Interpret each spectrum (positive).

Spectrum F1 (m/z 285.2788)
55.055 186 C4H7+
57.070 999 C4H9+
69.070 281 C5H9+
71.086 720 C5H11+
81.070 161 C6H9+
83.086 236 C6H11+
85.101 427 C6H13+
89.060 340
95.086 202 C7H11+ (C11H26O2 lost)
97.065 105 C6H9O+ (C12H28O lost)
97.101 178 C7H13+ (C11H24O2 lost)
103.075 247 C5H11O2+ (C13H26 lost)
109.101 111 C8H13+ (C10H24O2 lost)
285.278 704 C18H37O2+ (precursor)
What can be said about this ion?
Tentatively the lipid FA 16:0 ethyl ester (C18H36O2, [M+H]+). Retention time: 0.1 min.

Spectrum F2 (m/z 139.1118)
55.055 185 C4H7+ (C5H8O lost)
69.034 211 C4H5O+ (C5H10 lost)
69.070 236 C5H9+ (C4H6O lost)
81.070 186 C6H9+ (C3H6O lost)
83.049 407 C5H7O+ (C4H8 lost)
93.070 410 C7H9+ (C2H6O lost)
95.049 170 C6H7O+ (C3H8 lost)
95.086 209 C7H11+ (C2H4O lost)
97.065 400 C6H9O+ (C3H6 lost)
111.044 656
111.080 165 C7H11O+ (C2H4 lost)
121.028 999
121.101 251 C9H13+ (H2O lost)
139.112 821 C9H15O+ (precursor)
Identity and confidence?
The ion is C9H15O+. Retention time: 0.1 min.
Candidates for C9H14O [M+H]+, with the chance of each: 2,4-Nonadienal, CCCCC=CC=CC=O: 0.25; none of these: 0.75

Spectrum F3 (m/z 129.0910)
55.055 708 C4H7+ (C3H6O2 lost)
57.070 260 C4H9+ (C3H4O2 lost)
59.049 134 C3H7O+ (C4H6O lost)
69.070 999 C5H9+ (C2H4O2 lost)
71.049 143 C4H7O+ (C3H6O lost)
73.028 153 C3H5O2+ (C4H8 lost)
74.096 193
83.049 347 C5H7O+ (C2H6O lost)
83.086 825 C6H11+ (CH2O2 lost)
84.044 196
93.070 119 C7H9+ (2 H2O lost)
111.044 125
111.080 478 C7H11O+ (H2O lost)
129.091 395 C7H13O2+ (precursor)
What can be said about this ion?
Likely formula C7H12O2 ([M+H]+, ion C7H13O2+). Retention time: 0.1 min.

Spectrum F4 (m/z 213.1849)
55.055 373 C4H7+ (C9H18O2 lost)
57.070 456 C4H9+ (C9H16O2 lost)
69.070 999 C5H9+ (C8H16O2 lost)
71.086 290 C5H11+ (C8H14O2 lost)
81.070 260 C6H9+ (C7H16O2 lost)
83.085 816 C6H11+ (C7H14O2 lost)
88.076 417
95.086 354 C7H11+ (C6H14O2 lost)
97.101 690 C7H13+ (C6H12O2 lost)
107.086 168 C8H11+ (C5H14O2 lost)
111.117 254 C8H15+ (C5H10O2 lost)
121.101 204
135.117 180 C10H15+ (C3H10O2 lost)
213.185 336 C13H25O2+ (precursor)
Best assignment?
The ion is C13H25O2+. Retention time: 0.1 min.

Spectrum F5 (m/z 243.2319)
55.055 264 C4H7+ (C11H24O2 lost)
57.070 999 C4H9+ (C11H22O2 lost)
67.054 348 C5H7+ (C10H24O2 lost)
69.070 561 C5H9+ (C10H22O2 lost)
71.049 289 C4H7O+ (C11H24O lost)
71.086 523 C5H11+ (C10H20O2 lost)
81.070 554 C6H9+ (C9H22O2 lost)
83.086 452 C6H11+ (C9H20O2 lost)
85.101 273 C6H13+ (C9H18O2 lost)
95.085 749 C7H11+ (C8H20O2 lost)
97.101 321 C7H13+ (C8H18O2 lost)
109.101 374 C8H13+ (C7H18O2 lost)
113.060 447
243.229 468 C15H31O2+ (precursor)
What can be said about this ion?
Likely formula C15H30O2 ([M+H]+, ion C15H31O2+). Retention time: 0.1 min.
Candidates for C15H30O2 [M+H]+, with the chance of each: Pentadecanoic acid, CCCCCCCCCCCCCCC(=O)O: 0.12; Methyl tetradecanoate, CCCCCCCCCCCCCC(=O)OC: 0.04; none of these: 0.84

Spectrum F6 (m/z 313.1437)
57.070 323 C4H9+
67.054 76 C5H7+
69.070 45 C5H9+
71.085 184 C5H11+
81.070 141 C6H9+
83.085 90 C6H11+
85.101 152 C6H13+
91.054 999 C7H7+
95.085 140 C7H11+
97.101 80 C7H13+
109.101 105 C8H13+
149.023 426 C8H5O3+ (C11H16O lost)
What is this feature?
Tentatively Benzyl butyl phthalate, CCCCOC(=O)c1ccccc1C(=O)OCc1ccccc1 or a related isomer (C19H20O4, [M+H]+). Class: Benzene and substituted derivatives. A better scan would help confirm this. Retention time: 0.1 min.
Candidates for C19H20O4 [M+H]+, with the chance of each: Benzyl butyl phthalate, CCCCOC(=O)c1ccccc1C(=O)OCc1ccccc1: 0.29; none of these: 0.71

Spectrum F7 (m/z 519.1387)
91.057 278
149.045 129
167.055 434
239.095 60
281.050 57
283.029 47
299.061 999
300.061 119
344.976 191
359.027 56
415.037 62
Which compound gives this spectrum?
Reads as siloxane background ion. Retention time: 0.2 min.

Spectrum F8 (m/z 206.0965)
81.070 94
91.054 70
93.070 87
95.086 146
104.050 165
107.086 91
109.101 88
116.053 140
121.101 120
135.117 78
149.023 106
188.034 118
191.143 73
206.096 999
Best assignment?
Best ion formula, uncertain: C15H12N+. This spectrum alone may not be enough to confirm it. Retention time: 0.2 min.

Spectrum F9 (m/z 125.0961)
55.018 165 C3H3O+ (C5H10 lost)
55.055 302 C4H7+ (C4H6O lost)
67.054 152 C5H7+ (C3H6O lost)
69.034 386 C4H5O+ (C4H8 lost)
69.070 481 C5H9+ (C3H4O lost)
79.054 595 C6H7+ (C2H6O lost)
81.070 350 C6H9+ (C2H4O lost)
83.049 356 C5H7O+ (C3H6 lost)
83.085 96 C6H11+ (C2H2O lost)
97.028 846
97.065 539 C6H9O+ (C2H4 lost)
107.049 148
107.086 315 C8H11+ (H2O lost)
125.096 999 C8H13O+ (precursor)
Annotation?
The ion is C8H13O+. Possibly formed in the source. Retention time: 0.2 min.

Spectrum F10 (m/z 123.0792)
53.039 41 C4H5+ (C4H6O lost)
67.054 347 C5H7+ (C3H4O lost)
79.054 743 C6H7+ (C2H4O lost)
80.057 40
81.070 818 C6H9+ (C2H2O lost)
82.052 999
95.049 842 C6H7O+ (C2H4 lost)
95.085 169 C7H11+ (CO lost)
96.045 42
105.033 137
123.080 260 C8H11O+ (precursor)
Annotation?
The ion is C8H11O+. Retention time: 0.2 min.

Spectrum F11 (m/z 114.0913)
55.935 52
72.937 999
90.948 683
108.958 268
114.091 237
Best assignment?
Best ion formula, uncertain: C6H12NO+. Some main peaks are unassigned, so the spectrum may be mixed. Retention time: 0.2 min.

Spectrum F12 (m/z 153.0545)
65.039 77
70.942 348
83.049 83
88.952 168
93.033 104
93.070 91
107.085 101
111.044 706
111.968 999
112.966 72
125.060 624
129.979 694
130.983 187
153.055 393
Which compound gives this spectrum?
The ion is C8H9O3+. Some main peaks are unassigned, so the spectrum may be mixed. Retention time: 0.2 min.

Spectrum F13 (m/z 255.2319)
57.070 566 C4H9+ (C12H22O2 lost)
69.070 556 C5H9+ (C11H22O2 lost)
71.086 441 C5H11+ (C11H20O2 lost)
81.070 368 C6H9+ (C10H22O2 lost)
83.086 497 C6H11+ (C10H20O2 lost)
95.085 329 C7H11+ (C9H20O2 lost)
97.101 417 C7H13+ (C9H18O2 lost)
113.964 346
155.975 397
213.923 999
219.210 265 C16H27+ (2 H2O lost)
226.893 385
231.932 334
232.027 373
Identity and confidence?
The ion is C16H31O2+. Retention time: 0.2 min.

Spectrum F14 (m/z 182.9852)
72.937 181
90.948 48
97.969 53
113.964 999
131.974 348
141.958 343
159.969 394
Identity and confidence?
Reads as inorganic or metal-containing ion. Retention time: 0.3 min.

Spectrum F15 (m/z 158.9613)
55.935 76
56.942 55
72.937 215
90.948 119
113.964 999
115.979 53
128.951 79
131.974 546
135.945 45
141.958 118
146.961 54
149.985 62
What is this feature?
Reads as inorganic or metal-containing ion. Retention time: 0.3 min.

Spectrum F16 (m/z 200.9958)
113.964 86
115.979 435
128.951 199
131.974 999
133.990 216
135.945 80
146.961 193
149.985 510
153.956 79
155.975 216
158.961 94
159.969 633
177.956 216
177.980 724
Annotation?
Reads as inorganic or metal-containing ion. Retention time: 0.3 min.

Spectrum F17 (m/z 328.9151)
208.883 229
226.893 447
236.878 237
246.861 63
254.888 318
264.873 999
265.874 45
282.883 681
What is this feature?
Reads as inorganic or metal-containing ion. Retention time: 0.3 min.

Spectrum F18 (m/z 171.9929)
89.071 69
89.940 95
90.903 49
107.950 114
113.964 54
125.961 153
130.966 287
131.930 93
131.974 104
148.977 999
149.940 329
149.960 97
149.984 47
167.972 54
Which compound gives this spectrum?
Reads as inorganic or metal-containing ion. Retention time: 0.3 min.

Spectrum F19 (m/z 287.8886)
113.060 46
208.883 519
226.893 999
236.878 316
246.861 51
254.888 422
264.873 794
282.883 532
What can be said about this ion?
Reads as inorganic or metal-containing ion. Retention time: 0.3 min.

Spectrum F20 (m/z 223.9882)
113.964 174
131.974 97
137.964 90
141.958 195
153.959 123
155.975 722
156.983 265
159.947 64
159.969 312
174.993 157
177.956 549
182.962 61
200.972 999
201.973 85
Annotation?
Reads as inorganic or metal-containing ion. Retention time: 0.3 min.

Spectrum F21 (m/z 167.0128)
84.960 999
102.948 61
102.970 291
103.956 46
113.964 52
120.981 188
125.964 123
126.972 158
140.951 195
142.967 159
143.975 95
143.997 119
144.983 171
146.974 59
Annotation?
Reads as inorganic or metal-containing ion. Retention time: 0.3 min.

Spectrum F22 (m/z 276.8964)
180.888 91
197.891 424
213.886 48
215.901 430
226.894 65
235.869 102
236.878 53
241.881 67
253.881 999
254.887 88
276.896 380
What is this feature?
Reads as inorganic or metal-containing ion. Retention time: 0.3 min.

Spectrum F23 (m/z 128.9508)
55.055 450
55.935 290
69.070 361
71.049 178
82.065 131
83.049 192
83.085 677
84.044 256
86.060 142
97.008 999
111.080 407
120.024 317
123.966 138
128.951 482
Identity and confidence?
Best ion formula, uncertain: C2H3Cl2O2+. This spectrum alone may not be enough to confirm it. Some main peaks are unassigned, so the spectrum may be mixed. Retention time: 0.3 min.

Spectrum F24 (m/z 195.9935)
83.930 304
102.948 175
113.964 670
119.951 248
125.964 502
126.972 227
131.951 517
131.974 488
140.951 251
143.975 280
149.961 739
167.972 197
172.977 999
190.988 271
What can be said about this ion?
Reads as inorganic or metal-containing ion. Retention time: 0.3 min.

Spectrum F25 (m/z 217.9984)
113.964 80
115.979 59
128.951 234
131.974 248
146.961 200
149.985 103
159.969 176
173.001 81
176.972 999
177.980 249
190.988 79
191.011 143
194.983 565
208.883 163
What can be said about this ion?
Reads as inorganic or metal-containing ion. A better scan would help confirm this. Retention time: 0.3 min.

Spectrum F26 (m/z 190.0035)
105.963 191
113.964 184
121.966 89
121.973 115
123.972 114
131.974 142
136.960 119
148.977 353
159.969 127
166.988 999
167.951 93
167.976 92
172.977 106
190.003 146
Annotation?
Reads as inorganic or metal-containing ion. Retention time: 0.3 min.

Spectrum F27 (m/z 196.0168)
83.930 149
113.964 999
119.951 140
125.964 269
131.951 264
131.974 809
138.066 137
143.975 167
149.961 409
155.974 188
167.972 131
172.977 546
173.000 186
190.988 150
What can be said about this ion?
Reads as inorganic or metal-containing ion. Retention time: 0.3 min.

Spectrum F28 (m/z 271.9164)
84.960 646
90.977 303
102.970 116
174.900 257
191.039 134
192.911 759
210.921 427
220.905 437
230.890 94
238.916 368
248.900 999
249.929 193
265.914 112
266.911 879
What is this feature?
Reads as inorganic or metal-containing ion. Retention time: 0.3 min.

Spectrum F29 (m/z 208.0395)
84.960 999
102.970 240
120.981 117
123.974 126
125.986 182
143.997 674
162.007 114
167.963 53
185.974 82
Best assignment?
Reads as calcium adduct ion (CaC7H10N3O2+). Retention time: 0.3 min.

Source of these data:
Instrument: Q Exactive
Preparation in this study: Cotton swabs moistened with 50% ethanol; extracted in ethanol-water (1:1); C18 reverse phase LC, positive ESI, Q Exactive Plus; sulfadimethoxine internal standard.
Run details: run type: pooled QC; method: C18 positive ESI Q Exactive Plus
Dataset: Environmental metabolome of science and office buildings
